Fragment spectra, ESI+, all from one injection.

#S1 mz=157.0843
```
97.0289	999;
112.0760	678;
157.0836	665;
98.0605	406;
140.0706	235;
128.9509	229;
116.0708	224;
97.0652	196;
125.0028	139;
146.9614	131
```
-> Low-mass fragments fit 116.0708 C5H10NO2+, 112.0760 C6H10NO+, 98.0605 C5H8NO+, 97.0289 C5H5O2+. Observed at 43 s.

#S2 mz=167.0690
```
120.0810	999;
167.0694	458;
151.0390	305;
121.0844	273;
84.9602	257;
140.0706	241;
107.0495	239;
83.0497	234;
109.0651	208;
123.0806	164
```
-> Neutral losses: CO2 to 123.0806. Low-mass fragments fit 123.0806 C8H11O+, 109.0651 C7H9O+, 107.0495 C7H7O+, 83.0497 C5H7O+. Observed at 44 s.

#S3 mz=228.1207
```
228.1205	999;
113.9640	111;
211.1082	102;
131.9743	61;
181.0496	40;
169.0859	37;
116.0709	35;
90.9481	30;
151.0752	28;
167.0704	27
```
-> Ion formula probably C9H19NNaO4+. This ion alone may not settle the call. Observed at 42 s.

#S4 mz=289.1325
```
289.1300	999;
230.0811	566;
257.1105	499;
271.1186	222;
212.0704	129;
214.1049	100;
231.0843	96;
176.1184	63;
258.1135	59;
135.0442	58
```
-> Not annotated. Observed at 46 s.

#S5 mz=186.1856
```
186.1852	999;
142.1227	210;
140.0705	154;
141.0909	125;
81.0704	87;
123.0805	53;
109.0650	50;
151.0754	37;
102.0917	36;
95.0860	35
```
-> Likely inorganic or metal-containing ion. A better scan would help confirm this. (p = 0.78). Observed at 44 s.

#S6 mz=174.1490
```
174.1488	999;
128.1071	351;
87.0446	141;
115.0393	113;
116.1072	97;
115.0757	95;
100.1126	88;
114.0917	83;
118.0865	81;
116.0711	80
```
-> Likely formula C9H19NO2 ([M+H]+, ion C9H20NO2+). (p = 0.76). Observed at 44 s.
Annotated peaks: 174.1488 = C9H20NO2+ (precursor); 128.1071 = C7H14NO+ loss of C2H6O; 118.0865 = C5H12NO2+ loss of C4H8; 116.1072 = C6H14NO+ loss of C3H6O; 116.0711 = C5H10NO2+ loss of C4H10; 115.0757 = C6H11O2+ loss of C3H9N; 114.0917 = C6H12NO+ loss of C3H8O; 100.1126 = C6H14N+ loss of C3H6O2; 87.0446 = C4H7O2+ loss of C5H13N

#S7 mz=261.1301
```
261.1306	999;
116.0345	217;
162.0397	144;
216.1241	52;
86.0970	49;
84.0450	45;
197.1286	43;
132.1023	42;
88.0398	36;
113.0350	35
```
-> Unassigned. Observed at 45 s.

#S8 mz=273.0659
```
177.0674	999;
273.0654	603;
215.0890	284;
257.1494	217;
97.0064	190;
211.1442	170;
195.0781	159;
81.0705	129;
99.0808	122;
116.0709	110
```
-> Low-mass fragments fit 116.0709 C5H10NO2+, 99.0808 C6H11O+, 81.0705 C6H9+. Observed at 44 s.

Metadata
Listed for the study as a whole: Homo sapiens, environmental samples
Instrument: Orbitrap (Q-Exactive)
Study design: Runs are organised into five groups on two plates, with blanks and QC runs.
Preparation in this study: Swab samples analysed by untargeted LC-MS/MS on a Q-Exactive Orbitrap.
Material: swab
